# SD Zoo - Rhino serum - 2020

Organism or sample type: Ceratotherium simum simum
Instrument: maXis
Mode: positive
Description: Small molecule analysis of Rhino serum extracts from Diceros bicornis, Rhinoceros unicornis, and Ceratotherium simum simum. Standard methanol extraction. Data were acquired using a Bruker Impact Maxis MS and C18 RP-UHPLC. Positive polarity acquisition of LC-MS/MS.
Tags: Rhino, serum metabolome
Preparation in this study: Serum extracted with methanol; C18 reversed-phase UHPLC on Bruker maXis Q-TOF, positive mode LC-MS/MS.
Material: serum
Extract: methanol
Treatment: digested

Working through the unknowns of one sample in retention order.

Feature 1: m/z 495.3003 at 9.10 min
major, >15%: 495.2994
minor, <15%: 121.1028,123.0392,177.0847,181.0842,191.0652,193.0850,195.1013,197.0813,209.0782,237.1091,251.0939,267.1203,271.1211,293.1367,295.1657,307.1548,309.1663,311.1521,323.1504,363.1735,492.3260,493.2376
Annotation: Tentative composition C29H45NaO3P+. This ion alone may not settle the call.

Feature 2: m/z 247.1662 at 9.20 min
major, >15%: 124.0866 [C6H10N3+ (loss of C6H9N3)],148.0864 [C8H10N3+ (loss of C4H9N3)]
minor, <15%: 83.0591,107.0587,125.0906,149.0861,165.1157,189.1117
Annotation: Tentative composition C12H19N6+.

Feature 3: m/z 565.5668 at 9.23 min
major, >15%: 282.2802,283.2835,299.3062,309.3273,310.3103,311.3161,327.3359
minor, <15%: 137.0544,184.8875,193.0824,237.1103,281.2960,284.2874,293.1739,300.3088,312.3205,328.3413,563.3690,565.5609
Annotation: The ion is C36H73N2O2+. This scan alone may not settle the call.

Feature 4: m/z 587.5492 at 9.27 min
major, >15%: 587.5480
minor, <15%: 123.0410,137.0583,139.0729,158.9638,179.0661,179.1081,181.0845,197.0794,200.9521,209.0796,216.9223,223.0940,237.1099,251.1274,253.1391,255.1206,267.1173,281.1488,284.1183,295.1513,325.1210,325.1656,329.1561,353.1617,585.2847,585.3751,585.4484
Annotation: The ion is C36H72N2NaO2+. This ion alone may not settle the call.

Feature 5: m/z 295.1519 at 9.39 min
major, >15%: 179.0690,235.0939 [C11H16NaO4+ (loss of C3H8O)],237.1097 [C11H18NaO4+ (loss of C3H6O)]
minor, <15%: 123.0422 [C5H8NaO2+ (loss of C9H16O3)],180.0719,195.0987 [C9H16NaO3+ (loss of C5H8O2)],205.0848,238.1141,239.0885 [C10H16NaO5+ (loss of C4H8)],293.1337,293.1762
Annotation: Tentative composition C14H24NaO5+.
Chance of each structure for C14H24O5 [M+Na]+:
  1,2-bis[(4S)-2,2-dimethyl-1,3-dioxolan-4-yl]but-3-en-2-ol, C=CC(O)(CC1COC(C)(C)O1)C1COC(C)(C)O1: 0.16
  none of these: 0.84

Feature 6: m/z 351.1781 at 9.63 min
major, >15%: 123.0418 [C5H8NaO2+],179.0711,235.0941 [C11H16NaO4+ (loss of C6H12O2)],237.1090 [C11H18NaO4+ (loss of C6H10O2)],293.1342 [C14H22NaO5+ (loss of C3H6O)],349.1625,349.1956,351.1770 [C17H28NaO6+ (precursor)]
minor, <15%: 80.9481,158.9630,163.0715 [C8H12NaO2+ (loss of C9H16O4)],179.1046 [C9H16NaO2+ (loss of C8H12O4)],181.0806,189.0875 [C10H14NaO2+ (loss of C7H14O4)],193.0842 [C11H13O3+ (loss of C6H15NaO3)],203.1082,209.0776 [C9H14NaO4+ (loss of C8H14O2)],219.1007,221.1150 [C11H18NaO3+ (loss of C6H10O3)],223.0932 [C10H16NaO4+ (loss of C7H12O2)],233.1153,251.1249 [C12H20NaO4+ (loss of C5H8O2)],277.1375,291.1200 [C14H20NaO5+ (loss of C3H8O)],291.1607,294.1385,295.1510 [C14H24NaO5+ (loss of C3H4O)],295.1844
Annotation: Likely formula C17H28O6 ([M+Na]+, ion C17H28NaO6+).

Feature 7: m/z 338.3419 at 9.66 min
major, >15%: 69.0694 [C5H9+],71.0853 [C5H11+],81.0699 [C6H9+],83.0847 [C6H11+],85.1002 [C6H13+],93.0687 [C7H9+],95.0852 [C7H11+],97.0643 [C6H9O+],97.1003 [C7H13+],100.0746 [C5H10NO+],107.0851 [C8H11+],109.1003 [C8H13+],111.0793 [C7H11O+],111.1163 [C8H15+],114.0903 [C6H12NO+],121.1009 [C9H13+],123.1162 [C9H15+],125.0954 [C8H13O+],128.1066 [C7H14NO+],135.1160 [C10H15+],139.1115 [C9H15O+ (loss of C13H29N)],149.1328 [C11H17+ (loss of C11H27NO)],153.1275 [C10H17O+ (loss of C12H27N)],163.1471 [C12H19+ (loss of C10H25NO)],177.1644,303.3071,321.3156 [C22H41O+ (loss of NH3)],338.3416 [C22H44NO+ (precursor)]
Annotation: Likely formula C22H43NO ([M+H]+, ion C22H44NO+). Class: Fatty Acyls.

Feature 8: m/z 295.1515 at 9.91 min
major, >15%: 123.0408 [C5H8NaO2+ (loss of C9H16O3)],179.0673 [C8H12NaO3+ (loss of C6H12O2)],195.0979 [C9H16NaO3+ (loss of C5H8O2)],235.0939 [C11H16NaO4+ (loss of C3H8O)],237.1101,293.1362
minor, <15%: 109.0648 [C7H9O+ (loss of C7H15NaO4)],123.0781 [C6H12NaO+ (loss of C8H12O4)],165.0864,180.0715,181.0824 [C8H14NaO3+ (loss of C6H10O2)],183.0613 [C7H12NaO4+ (loss of C7H12O)],221.1121,235.1275,236.1326,237.0782,238.1104,293.1709
Annotation: Tentative composition C14H24NaO5+.
Chance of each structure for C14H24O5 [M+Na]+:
  1,2-bis[(4S)-2,2-dimethyl-1,3-dioxolan-4-yl]but-3-en-2-ol, C=CC(O)(CC1COC(C)(C)O1)C1COC(C)(C)O1: 0.16
  none of these: 0.84

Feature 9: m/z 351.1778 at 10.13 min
major, >15%: 123.0411 [C5H8NaO2+],179.0666 [C8H12NaO3+ (loss of C9H16O3)],193.0825 [C9H14NaO3+ (loss of C8H14O3)],223.0968 [C12H15O4+ (loss of C5H13NaO2)],235.0946 [C11H16NaO4+ (loss of C6H12O2)],237.1100,293.1357,294.1402,349.1931,351.1767 [C17H28NaO6+ (precursor)]
minor, <15%: 109.0663,121.0623 [C6H10NaO+],124.0432,125.0185,137.0570 [C6H10NaO2+],179.1035 [C9H16NaO2+ (loss of C8H12O4)],181.0833 [C8H14NaO3+ (loss of C9H14O3)],209.0814,221.1142 [C11H18NaO3+ (loss of C6H10O3)],233.1165 [C14H17O3+ (loss of C3H11NaO3)],236.0986,249.1089 [C12H18NaO4+ (loss of C5H10O2)],251.1251 [C12H20NaO4+ (loss of C5H8O2)],291.1233,291.1555 [C15H24NaO4+ (loss of C2H4O2)],295.1177,295.1463,312.3289
Annotation: Likely formula C17H28O6 ([M+Na]+, ion C17H28NaO6+).

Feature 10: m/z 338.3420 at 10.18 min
major, >15%: 69.0700 [C5H9+],71.0859 [C5H11+],81.0693 [C6H9+],83.0846 [C6H11+],86.0589 [C4H8NO+],93.0701 [C7H9+],95.0847 [C7H11+],97.0638 [C6H9O+],97.1003 [C7H13+],100.0752 [C5H10NO+],107.0850 [C8H11+],109.1008 [C8H13+],111.0792 [C7H11O+],111.1157 [C8H15+],114.0910 [C6H12NO+],121.0998 [C9H13+],125.0950 [C8H13O+],135.1156 [C10H15+],139.1128,149.1328 [C11H17+ (loss of C11H27NO)],163.1478 [C12H19+ (loss of C10H25NO)],177.1634 [C13H21+ (loss of C9H23NO)],209.0806,296.3315 [C20H42N+ (loss of C2H2O)],303.3049 [C22H39+ (loss of H2O + NH3)],321.3140 [C22H41O+ (loss of NH3)],338.3404 [C22H44NO+ (precursor)]
minor, <15%: 123.1138
Annotation: Likely formula C22H43NO ([M+H]+, ion C22H44NO+). Class: Fatty Acyls.

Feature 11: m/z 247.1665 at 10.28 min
major, >15%: 124.0864 [C6H10N3+ (loss of C6H9N3)],148.0868 [C8H10N3+ (loss of C4H9N3)]
minor, <15%: 107.0595 [C6H7N2+ (loss of C6H12N4)],125.0910,149.0930,165.1136 [C8H13N4+ (loss of C4H6N2)]
Annotation: Tentative composition C12H19N6+.

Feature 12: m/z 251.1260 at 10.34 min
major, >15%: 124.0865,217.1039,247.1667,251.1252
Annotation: Tentative composition C12H20NaO4+. This scan alone may not settle the call.

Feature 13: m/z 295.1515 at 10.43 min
major, >15%: 123.0411 [C5H8NaO2+ (loss of C9H16O3)],179.0673 [C8H12NaO3+ (loss of C6H12O2)],180.0711,195.0977 [C9H16NaO3+ (loss of C5H8O2)],235.0933 [C11H16NaO4+ (loss of C3H8O)],237.1100,295.1506 [C14H24NaO5+ (precursor)]
minor, <15%: 90.9750,109.0999 [C8H13+ (loss of C6H11NaO5)],123.0822,165.0898 [C10H13O2+ (loss of C4H11NaO3)],183.0615,186.2196,219.1034,221.1162 [C13H17O3+ (loss of CH7NaO2)],223.0903,235.0570,235.1284 [C12H20NaO3+ (loss of C2H4O2)],238.1136,239.1159,293.1341,293.1758
Annotation: Tentative composition C14H24NaO5+.
Chance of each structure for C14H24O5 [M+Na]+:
  1,2-bis[(4S)-2,2-dimethyl-1,3-dioxolan-4-yl]but-3-en-2-ol, C=CC(O)(CC1COC(C)(C)O1)C1COC(C)(C)O1: 0.16
  none of these: 0.84

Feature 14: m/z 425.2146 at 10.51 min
major, >15%: 123.0415 [C5H8NaO2+],137.0560 [C6H10NaO2+],179.0681 [C8H12NaO3+],181.0827 [C8H14NaO3+],193.0833 [C9H14NaO3+],195.0991 [C9H16NaO3+],209.0781 [C9H14NaO4+],235.1288 [C12H20NaO3+ (loss of C8H14O5)],237.1083 [C11H18NaO4+ (loss of C9H16O4)],295.1517,425.2173 [C20H34NaO8+ (precursor)]
minor, <15%: 165.0537 [C9H9O3+],177.0882 [C9H14NaO2+],183.0616 [C7H12NaO4+],205.0818 [C10H14NaO3+],210.0799,223.0950 [C12H15O4+],235.0955,238.1151,239.0872 [C10H16NaO5+ (loss of C10H18O3)],251.0886 [C11H16NaO5+ (loss of C9H18O3)],253.1035 [C11H18NaO5+ (loss of C9H16O3)],255.1192 [C11H20NaO5+ (loss of C9H14O3)],335.1789,351.1725,365.1573 [C17H26NaO7+ (loss of C3H8O)],367.2090,423.2204
Annotation: Likely formula C20H34O8 ([M+Na]+, ion C20H34NaO8+).

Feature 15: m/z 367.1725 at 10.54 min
major, >15%: 121.0621 [C6H10NaO+],123.0413 [C5H8NaO2+],137.0563 [C6H10NaO2+],165.0517 [C7H10NaO3+],179.0672 [C8H12NaO3+ (loss of C9H16O4)],181.0853 [C10H13O3+ (loss of C7H15NaO4)],183.0618 [C7H12NaO4+ (loss of C10H16O3)],193.0845 [C11H13O3+ (loss of C6H15NaO4)],195.0981 [C9H16NaO3+ (loss of C8H12O4)],209.0773 [C9H14NaO4+ (loss of C8H14O3)],223.0930 [C10H16NaO4+ (loss of C7H12O3)],235.0931 [C11H16NaO4+ (loss of C6H12O3)],237.1097 [C11H18NaO4+ (loss of C6H10O3)],293.1394,307.1499 [C15H24NaO5+ (loss of C2H4O2)],309.1280 [C14H22NaO6+ (loss of C3H6O)],309.1650 [C15H26NaO5+ (loss of C2H2O2)],365.1584,365.1934,367.1725 [C17H28NaO7+ (precursor)]
minor, <15%: 164.0793,179.1046 [C9H16NaO2+ (loss of C8H12O5)],184.8908,197.0786 [C8H14NaO4+ (loss of C9H14O3)],219.1025,238.1158,295.1533 [C16H23O5+ (loss of CH5NaO2)],307.1115
Annotation: Likely formula C17H28O7 ([M+Na]+, ion C17H28NaO7+).

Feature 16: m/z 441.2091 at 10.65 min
major, >15%: 121.0609,123.0406 [C5H8NaO2+],124.0454,137.0577 [C6H10NaO2+],165.0524 [C7H10NaO3+],177.0915,179.0680 [C8H12NaO3+],179.1041 [C9H16NaO2+],181.0815,193.0830 [C9H14NaO3+],195.0984 [C9H16NaO3+],197.0761,209.0769 [C9H14NaO4+],223.0946,235.0942 [C11H16NaO4+],235.1300 [C12H20NaO3+],237.1112 [C13H17O4+],251.1258,253.1049,255.1219 [C13H19O5+ (loss of C7H15NaO4)],267.1205,295.1521,311.1472,439.2303
minor, <15%: 151.0714,183.0615 [C7H12NaO4+],239.0873 [C10H16NaO5+],439.1943
Annotation: Likely formula C20H34O9 ([M+Na]+, ion C20H34NaO9+).

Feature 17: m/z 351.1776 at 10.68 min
major, >15%: 179.0683 [C8H12NaO3+ (loss of C9H16O3)],193.0820 [C9H14NaO3+ (loss of C8H14O3)],235.0928 [C11H16NaO4+ (loss of C6H12O2)],237.1090 [C11H18NaO4+ (loss of C6H10O2)],293.1346 [C14H22NaO5+ (loss of C3H6O)],349.1902,351.1766 [C17H28NaO6+ (precursor)]
minor, <15%: 80.9468,123.0409 [C5H8NaO2+],132.9877,163.0721 [C8H12NaO2+ (loss of C9H16O4)],181.0819 [C8H14NaO3+ (loss of C9H14O3)],195.0990 [C9H16NaO3+ (loss of C8H12O3)],209.0763,221.1125,223.0937 [C10H16NaO4+ (loss of C7H12O2)],233.1140 [C12H18NaO3+ (loss of C5H10O3)],235.1288 [C12H20NaO3+ (loss of C5H8O3)],236.0983,265.1386 [C13H22NaO4+ (loss of C4H6O2)],275.1245 [C14H20NaO4+ (loss of C3H8O2)],277.1398 [C14H22NaO4+ (loss of C3H6O2)],291.1191 [C14H20NaO5+ (loss of C3H8O)],291.1595 [C17H23O4+ (loss of H5NaO2)],293.1753 [C17H25O4+ (loss of H3NaO2)],294.1405,295.1561,349.1653
Annotation: Likely formula C17H28O6 ([M+Na]+, ion C17H28NaO6+).

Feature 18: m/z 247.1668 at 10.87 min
major, >15%: 124.0863 [C6H10N3+ (loss of C6H9N3)],148.0867 [C8H10N3+ (loss of C4H9N3)]
minor, <15%: 83.0592 [C4H7N2+ (loss of C8H12N4)],107.0590,125.0889,165.1137 [C8H13N4+ (loss of C4H6N2)]
Annotation: Tentative composition C12H19N6+.

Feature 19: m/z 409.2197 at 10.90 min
major, >15%: 123.0424,177.0880 [C9H14NaO2+],179.0672 [C8H12NaO3+],179.1036 [C9H16NaO2+],195.1001 [C11H15O3+],209.0770 [C9H14NaO4+],221.1117,223.0924 [C10H16NaO4+ (loss of C10H18O3)],237.1104 [C13H17O4+ (loss of C7H17NaO3)],251.1248 [C12H20NaO4+ (loss of C8H14O3)],293.1320,295.1548,349.1627 [C17H26NaO6+ (loss of C3H8O)],349.1926,351.1781,407.2059,407.2469,409.2186 [C20H34NaO7+ (precursor)]
minor, <15%: 139.0733 [C6H12NaO2+],163.0729 [C8H12NaO2+],181.0824 [C8H14NaO3+],193.0828 [C9H14NaO3+],219.0988 [C11H16NaO3+ (loss of C9H18O4)],235.0977,235.1287 [C12H20NaO3+ (loss of C8H14O4)],238.1152,277.1353,291.1557 [C15H24NaO4+ (loss of C5H10O3)]
Annotation: Tentative composition C20H34NaO7+. This scan alone may not settle the call.
